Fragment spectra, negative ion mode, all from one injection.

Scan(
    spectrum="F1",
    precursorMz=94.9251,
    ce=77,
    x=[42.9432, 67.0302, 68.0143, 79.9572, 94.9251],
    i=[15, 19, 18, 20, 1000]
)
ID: Reads as inorganic or metal-containing ion. A better scan would help confirm this. Estimated probability 0.78. RT = 209 s

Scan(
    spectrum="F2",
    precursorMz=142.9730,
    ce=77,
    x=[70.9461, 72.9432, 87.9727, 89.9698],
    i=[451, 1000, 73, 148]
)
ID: Reads as inorganic or metal-containing ion. Estimated probability 0.80. RT = 209 s

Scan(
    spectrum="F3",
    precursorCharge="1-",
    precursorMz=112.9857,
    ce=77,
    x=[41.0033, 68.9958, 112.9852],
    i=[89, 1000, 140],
    ann=["", "CF3- (loss of CO2)", "C2F3O2- precursor"]
)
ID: [M-H]- of C2HF3O2, probably Trifluoroacetic acid, O=C(O)C(F)(F)F. A better scan would help confirm this. Estimated probability 0.78. RT = 210 s.
Possible structures for C2HF3O2 [M-H]- (probability): Trifluoroacetic acid, O=C(O)C(F)(F)F: 0.78; something else: 0.22

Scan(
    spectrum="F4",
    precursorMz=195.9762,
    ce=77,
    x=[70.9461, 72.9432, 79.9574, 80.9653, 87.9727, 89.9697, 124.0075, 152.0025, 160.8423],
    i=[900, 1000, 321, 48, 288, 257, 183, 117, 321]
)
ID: Reads as inorganic or metal-containing ion. Estimated probability 0.80. RT = 210 s

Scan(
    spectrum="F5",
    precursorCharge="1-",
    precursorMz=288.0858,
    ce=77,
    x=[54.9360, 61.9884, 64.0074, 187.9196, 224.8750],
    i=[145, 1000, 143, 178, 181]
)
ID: Formula candidates: C9H19ClNO7- (score 0.32, explains 38%). RT = 210 s

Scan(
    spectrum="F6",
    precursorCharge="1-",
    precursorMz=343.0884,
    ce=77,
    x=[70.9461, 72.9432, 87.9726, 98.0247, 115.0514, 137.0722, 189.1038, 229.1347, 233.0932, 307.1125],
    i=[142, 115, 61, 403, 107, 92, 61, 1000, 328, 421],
    ann=["", "", "", "C4H4NO2-", "C4H7N2O2-", "C7H9N2O-", "C11H13N2O-", "C14H17N2O-", "C12H13N2O3-", "C15H19N2O3S- (loss of HCl)"]
)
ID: [M+Cl]- of C15H20N2O3S, probably benzylpenilloic acid, CC1(C)SC(CNC(=O)Cc2ccccc2)NC1C(=O)O. Another ion of the same compound would help confirm this. Estimated probability 0.73. RT = 209 s

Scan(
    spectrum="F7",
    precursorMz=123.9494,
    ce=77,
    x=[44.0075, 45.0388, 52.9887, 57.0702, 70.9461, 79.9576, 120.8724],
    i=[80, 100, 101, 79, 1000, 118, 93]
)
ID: Reads as inorganic or metal-containing ion. A better scan would help confirm this. Estimated probability 0.78. RT = 209 s

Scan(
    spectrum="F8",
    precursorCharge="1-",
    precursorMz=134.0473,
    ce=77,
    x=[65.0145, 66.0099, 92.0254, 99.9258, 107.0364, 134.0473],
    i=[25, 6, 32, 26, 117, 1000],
    ann=["C3HN2- (loss of C2H3N3)", "", "C4H2N3- (loss of CH2N2)", "", "C4H3N4- (loss of HCN)", "C5H4N5- precursor"]
)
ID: [M-H]- of C5H5N5, probably Adenine, Nc1nc[nH]c2ncnc1-2. Estimated probability 0.75. RT = 210 s.
Possible structures for C5H5N5 [M-H]- (probability): Adenine, Nc1nc[nH]c2ncnc1-2: 0.75; something else: 0.25

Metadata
Organism or sample type: Mus musculus
MS platform: Thermo orbitrap exploris 240
Run details: genotype: MBC knockout; material: differentiated brown adipocytes; time: 24 h; treatment: 13C-labelled BCAA (Leu, Ile, Val) tracer; Cell; chromatography: HILIC; ACQUITY UPLC BEH Amide (100 × 2.1mm, 1.7um)
Dataset: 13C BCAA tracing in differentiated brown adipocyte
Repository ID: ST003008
